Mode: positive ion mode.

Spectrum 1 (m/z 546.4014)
m/z:57.0707 | height:11.0 | label:C4H9+; m/z:71.0863 | height:33.6 | label:C5H11+; m/z:85.1017 | height:24.0 | label:C6H13+; m/z:87.0447 | height:12.4 | label:C4H7O2+; m/z:89.0603 | height:100.0; m/z:121.0648 | height:19.4 | label:C8H9O+; m/z:131.0708 | height:5.8 | label:C6H11O3+; m/z:133.0861 | height:88.5; m/z:147.0808 | height:5.7 | label:C10H11O+; m/z:165.0913 | height:34.5 | label:C10H13O2+; m/z:177.1124 | height:31.6; m/z:197.1343 | height:6.0; m/z:209.1171 | height:13.9 | label:C12H17O3+; m/z:221.1368 | height:6.4; m/z:247.2059 | height:32.0 | label:C17H27O+; m/z:291.2323 | height:58.5 | label:C19H31O2+; m/z:299.2480 | height:5.6; m/z:315.1796 | height:10.2; m/z:335.2591 | height:10.3; m/z:403.2334 | height:36.5 | label:C20H35O8+; m/z:529.3727 | height:29.9 | label:C29H53O8+ loss of NH3; m/z:546.3975 | height:7.3 | label:C29H56NO8+ (precursor)
Result: Tentatively CCCCCCCCCc1ccc(OCCOCCOCCOCCOCCOCCOCCO)cc1 or a related isomer (C29H52O8, [M+NH4]+). Class: Benzene and substituted derivatives. Confidence 0.52. Eluted at 7.3 min.
Ranked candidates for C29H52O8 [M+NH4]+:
- CCCCCCCCCc1ccc(OCCOCCOCCOCCOCCOCCOCCO)cc1 (0.22)
- CCCCCCC(C)(C)c1ccc(OCCOCCOCCOCCOCCOCCOCCO)cc1 (0.18)
- something else (0.60)

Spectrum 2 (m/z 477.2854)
m/z:135.0806 | height:28.4 | label:C9H11O+; m/z:173.0962 | height:14.6 | label:C12H13O+; m/z:209.1174 | height:100.0 | label:C12H17O3+ (*C(C)(C)c1ccc(OCC(O)CO)cc1); m/z:309.2070 | height:4.3 | label:C18H29O4+; m/z:336.2609 | height:7.7
Result: [M+H]+ of C27H40O7, probably CCCCOCCOCC(O)COc1ccc(C(C)(C)c2ccc(OCC(O)CO)cc2)cc1. Class: Benzene and substituted derivatives. Confidence 0.72. Eluted at 7.5 min.
Ranked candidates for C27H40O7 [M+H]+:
- CCCCOCCOCC(O)COc1ccc(C(C)(C)c2ccc(OCC(O)CO)cc2)cc1 (0.72)
- something else (0.28)

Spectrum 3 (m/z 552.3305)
m/z:59.0738 | height:7.9; m/z:82.9194 | height:6.8; m/z:86.0971 | height:11.3 | label:C5H12N+; m/z:104.1074 | height:85.2 | label:C5H14NO+; m/z:184.0735 | height:100.0 | label:C5H15NO4P+; m/z:244.2741 | height:4.1; m/z:312.1205 | height:6.2 | label:C11H23NO7P+; m/z:335.1264 | height:8.8 | label:C14H24O7P+; m/z:335.1650 | height:16.1; m/z:335.2232 | height:4.5; m/z:406.1946 | height:4.6; m/z:423.7987 | height:4.4; m/z:423.8605 | height:5.4; m/z:424.2093 | height:25.1 | label:C18H35NO8P+; m/z:518.3253 | height:10.6; m/z:534.3199 | height:8.3 | label:C26H49NO8P+ loss of H2O
Result: A weak lead: LPC 18:2;O2, C26H50NO9P, [M+H]+. Confidence 0.87. Eluted at 7.1 min.

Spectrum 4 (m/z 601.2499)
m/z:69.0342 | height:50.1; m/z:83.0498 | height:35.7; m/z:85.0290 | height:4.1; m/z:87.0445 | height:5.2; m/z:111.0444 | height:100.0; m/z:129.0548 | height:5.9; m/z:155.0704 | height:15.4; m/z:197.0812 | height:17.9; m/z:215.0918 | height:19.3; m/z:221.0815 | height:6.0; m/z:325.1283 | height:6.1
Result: Small ions: 155.0704 C8H11O3+, 129.0548 C6H9O3+, 111.0444 C6H7O2+, 87.0445 C4H7O2+, 83.0498 C5H7O+. No formula scored well. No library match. Eluted at 6.8 min.

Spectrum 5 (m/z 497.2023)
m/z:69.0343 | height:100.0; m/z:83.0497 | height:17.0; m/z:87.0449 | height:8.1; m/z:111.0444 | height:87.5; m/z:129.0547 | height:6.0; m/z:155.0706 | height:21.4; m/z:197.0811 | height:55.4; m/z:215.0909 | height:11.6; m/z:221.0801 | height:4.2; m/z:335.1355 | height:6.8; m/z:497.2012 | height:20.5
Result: Small ions: 155.0706 C8H11O3+, 129.0547 C6H9O3+, 111.0444 C6H7O2+, 83.0497 C5H7O+. No formula scored well. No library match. Eluted at 6.7 min.

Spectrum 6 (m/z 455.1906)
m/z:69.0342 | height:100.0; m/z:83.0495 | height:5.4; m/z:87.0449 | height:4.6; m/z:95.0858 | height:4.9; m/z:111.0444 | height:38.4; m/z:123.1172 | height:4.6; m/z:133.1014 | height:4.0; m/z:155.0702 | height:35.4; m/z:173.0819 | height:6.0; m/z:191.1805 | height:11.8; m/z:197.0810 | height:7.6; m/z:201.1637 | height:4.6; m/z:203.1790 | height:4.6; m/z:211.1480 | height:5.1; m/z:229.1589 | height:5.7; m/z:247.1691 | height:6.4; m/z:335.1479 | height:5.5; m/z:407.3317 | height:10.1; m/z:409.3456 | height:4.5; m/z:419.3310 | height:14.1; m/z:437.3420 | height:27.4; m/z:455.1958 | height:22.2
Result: Small ions: 155.0702 C8H11O3+, 111.0444 C6H7O2+, 83.0495 C5H7O+. No formula scored well. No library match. Eluted at 6.9 min.

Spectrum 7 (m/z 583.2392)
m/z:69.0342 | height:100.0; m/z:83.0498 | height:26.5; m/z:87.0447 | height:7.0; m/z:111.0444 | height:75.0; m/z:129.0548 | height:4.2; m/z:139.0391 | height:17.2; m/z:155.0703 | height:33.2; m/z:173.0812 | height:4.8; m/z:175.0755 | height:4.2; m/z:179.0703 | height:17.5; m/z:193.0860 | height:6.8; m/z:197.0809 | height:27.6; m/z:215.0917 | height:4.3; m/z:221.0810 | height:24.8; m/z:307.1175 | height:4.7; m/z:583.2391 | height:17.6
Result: Small ions: 155.0703 C8H11O3+, 139.0391 C7H7O3+, 111.0444 C6H7O2+, 83.0498 C5H7O+. No formula scored well. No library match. Eluted at 6.8 min.

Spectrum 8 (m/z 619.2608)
m/z:69.0343 | height:28.2 | label:C4H5O+; m/z:83.0498 | height:22.3 | label:C5H7O+; m/z:95.0498 | height:4.8 | label:C6H7O+; m/z:111.0444 | height:73.5 | label:C6H7O2+; m/z:113.0602 | height:6.0 | label:C6H9O2+; m/z:125.0597 | height:6.9 | label:C7H9O2+; m/z:129.0547 | height:7.0 | label:C6H9O3+; m/z:153.0547 | height:77.1 | label:C8H9O3+; m/z:155.0702 | height:6.2 | label:C8H11O3+; m/z:157.0496 | height:16.0 | label:C7H9O4+; m/z:179.0706 | height:6.1 | label:C10H11O3+; m/z:193.0856 | height:4.9 | label:C11H13O3+; m/z:197.0816 | height:16.2 | label:C10H13O4+; m/z:221.0801 | height:5.8; m/z:239.0919 | height:14.1 | label:C12H15O5+; m/z:257.1016 | height:4.9 | label:C12H17O6+; m/z:335.0634 | height:6.3; m/z:335.1044 | height:4.8; m/z:343.1391 | height:100.0 | label:C16H23O8+
Result: Best ion formula, uncertain: C28H43O15+. Confidence 0.51. Eluted at 6.8 min.

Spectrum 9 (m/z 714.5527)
m/z:233.2270 | height:4.6 | label:C17H29+; m/z:245.2262 | height:5.6 | label:C18H29+; m/z:250.2530 | height:7.0 | label:C17H32N+; m/z:262.2531 | height:100.0 | label:C18H32N+; m/z:272.2586 | height:5.7 | label:C16H34NO2+; m/z:280.2631 | height:10.3 | label:C18H34NO+; m/z:504.4743 | height:4.3; m/z:516.4774 | height:21.1 | label:C34H62NO2+; m/z:518.4949 | height:4.9 | label:C34H64NO2+; m/z:534.4882 | height:14.5 | label:C34H64NO3+
Result: A weak lead: HexCer 34:2;O3, C40H75NO9, [M+H]+. Confidence 0.63. Eluted at 7.5 min.

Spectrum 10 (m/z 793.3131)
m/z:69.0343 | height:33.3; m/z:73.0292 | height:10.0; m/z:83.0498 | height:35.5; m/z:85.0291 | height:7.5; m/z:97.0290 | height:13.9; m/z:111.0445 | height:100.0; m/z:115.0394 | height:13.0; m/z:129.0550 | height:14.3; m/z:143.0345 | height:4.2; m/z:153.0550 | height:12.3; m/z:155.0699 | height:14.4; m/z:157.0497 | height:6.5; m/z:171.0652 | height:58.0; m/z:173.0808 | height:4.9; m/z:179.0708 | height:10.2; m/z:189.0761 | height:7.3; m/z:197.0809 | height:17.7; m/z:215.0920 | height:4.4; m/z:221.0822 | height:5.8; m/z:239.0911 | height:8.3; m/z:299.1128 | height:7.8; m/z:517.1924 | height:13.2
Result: Small ions: 157.0497 C7H9O4+, 153.0550 C8H9O3+, 129.0550 C6H9O3+, 115.0394 C5H7O3+, 111.0445 C6H7O2+, 97.0290 C5H5O2+, 83.0498 C5H7O+. No formula scored well. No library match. Eluted at 6.8 min.

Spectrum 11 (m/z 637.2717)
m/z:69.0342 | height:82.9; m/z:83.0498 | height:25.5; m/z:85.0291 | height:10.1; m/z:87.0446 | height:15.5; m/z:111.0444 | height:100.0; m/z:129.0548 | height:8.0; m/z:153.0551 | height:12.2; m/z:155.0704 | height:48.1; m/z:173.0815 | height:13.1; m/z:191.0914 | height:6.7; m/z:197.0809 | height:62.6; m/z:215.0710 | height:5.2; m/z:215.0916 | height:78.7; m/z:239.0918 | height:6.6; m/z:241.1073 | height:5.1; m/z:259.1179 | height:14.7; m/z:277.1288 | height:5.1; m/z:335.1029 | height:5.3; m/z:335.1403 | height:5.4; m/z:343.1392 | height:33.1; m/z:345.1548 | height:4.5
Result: Small ions: 173.0815 C8H13O4+, 155.0704 C8H11O3+, 153.0551 C8H9O3+, 129.0548 C6H9O3+, 111.0444 C6H7O2+, 87.0446 C4H7O2+. No formula scored well. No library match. Eluted at 6.8 min.

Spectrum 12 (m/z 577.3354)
m/z:161.0579 | height:41.7 | label:C8H10NaO2+; m/z:177.0886 | height:29.2 | label:C9H14NaO2+; m/z:193.0837 | height:49.1 | label:C9H14NaO3+; m/z:203.1044 | height:24.4 | label:C11H16NaO2+; m/z:229.1199 | height:58.7 | label:C13H18NaO2+; m/z:245.1133 | height:30.2; m/z:259.1299 | height:32.9; m/z:261.1460 | height:44.8 | label:C14H22NaO3+; m/z:275.1623 | height:22.0 | label:C15H24NaO3+; m/z:277.1411 | height:73.4 | label:C14H22NaO4+; m/z:293.1357 | height:31.5 | label:C14H22NaO5+; m/z:327.1934 | height:26.5 | label:C19H28NaO3+; m/z:329.1720 | height:47.7 | label:C18H26NaO4+; m/z:343.1885 | height:20.1 | label:C19H28NaO4+; m/z:345.2035 | height:61.0 | label:C19H30NaO4+; m/z:361.1990 | height:55.2 | label:C19H30NaO5+; m/z:413.2308 | height:41.5 | label:C23H34NaO5+; m/z:427.2465 | height:25.3 | label:C24H36NaO5+; m/z:445.2563 | height:88.9 | label:C24H38NaO6+; m/z:461.2501 | height:21.0; m/z:545.3069 | height:40.3; m/z:577.3373 | height:100.0 | label:C30H50NaO9+ (precursor)
Result: Likely formula C30H50O9 ([M+Na]+, ion C30H50NaO9+). A better scan would help confirm this. Confidence 0.71. Eluted at 7.5 min.

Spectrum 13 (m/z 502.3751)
m/z:57.0706 | height:17.7 | label:C4H9+; m/z:68.0017 | height:5.9; m/z:71.0862 | height:35.9 | label:C5H11+; m/z:82.9197 | height:6.4; m/z:85.1018 | height:31.7 | label:C6H13+; m/z:87.0446 | height:12.9 | label:C4H7O2+; m/z:89.0603 | height:100.0; m/z:121.0650 | height:38.1 | label:C8H9O+; m/z:133.0863 | height:78.7; m/z:147.0806 | height:9.8 | label:C10H11O+; m/z:165.0911 | height:46.2 | label:C10H13O2+; m/z:177.1122 | height:26.8; m/z:209.1171 | height:30.8 | label:C12H17O3+; m/z:247.2053 | height:30.4 | label:C17H27O+; m/z:271.1540 | height:8.5 | label:C14H23O5+; m/z:291.2322 | height:54.9; m/z:315.1805 | height:7.6 | label:C16H27O6+; m/z:335.1606 | height:6.7; m/z:335.1973 | height:12.2; m/z:335.2341 | height:13.3; m/z:359.2068 | height:67.4 | label:C18H31O7+; m/z:485.3478 | height:39.5 | label:C27H49O7+ loss of NH3
Result: Tentatively CCCCCCCCCc1ccc(OCCOCCOCCOCCOCCOCCO)cc1 or a related isomer (C27H48O7, [M+NH4]+). Class: Benzene and substituted derivatives. Confidence 0.51. Eluted at 7.4 min.
Ranked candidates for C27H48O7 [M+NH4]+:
- CCCCCCC(C)(C)c1ccc(OCCOCCOCCOCCOCCOCCO)cc1 (0.21)
- CCCCCCCCCc1ccc(OCCOCCOCCOCCOCCOCCO)cc1 (0.14)
- something else (0.65)

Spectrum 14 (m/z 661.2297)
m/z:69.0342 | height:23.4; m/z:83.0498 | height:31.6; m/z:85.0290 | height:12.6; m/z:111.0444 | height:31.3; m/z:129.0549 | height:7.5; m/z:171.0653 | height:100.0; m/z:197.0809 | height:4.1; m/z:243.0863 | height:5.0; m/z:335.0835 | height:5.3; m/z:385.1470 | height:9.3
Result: Small ions: 171.0653 C8H11O4+, 129.0549 C6H9O3+, 111.0444 C6H7O2+, 85.0290 C4H5O2+, 83.0498 C5H7O+. No formula scored well. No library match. Eluted at 6.7 min.

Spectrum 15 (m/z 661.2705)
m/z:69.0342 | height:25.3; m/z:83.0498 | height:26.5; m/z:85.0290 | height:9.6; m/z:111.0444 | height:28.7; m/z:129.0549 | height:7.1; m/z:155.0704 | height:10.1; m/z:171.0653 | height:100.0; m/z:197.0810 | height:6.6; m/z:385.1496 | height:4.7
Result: Ranked ion formulas (unconfirmed): C30H45O16+ (89% of fragment height). The first would be C30H44O16 as [M+H]+. Assuming C30H45O16+: assigned ions: 385.1496 C18H25O9+, 197.0810 C10H13O4+, 171.0653 C8H11O4+, 155.0704 C8H11O3+, 129.0549 C6H9O3+, 111.0444 C6H7O2+, 85.0290 C4H5O2+, 83.0498 C5H7O+, 69.0342 C4H5O+. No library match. Eluted at 6.9 min.

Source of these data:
Organism: Euthamia graminifolia
MS platform: Orbitrap Fusion
Material: stem
Setting: botanical garden, adult live plants
Dataset: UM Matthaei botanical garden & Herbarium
Tags: Plant peptides
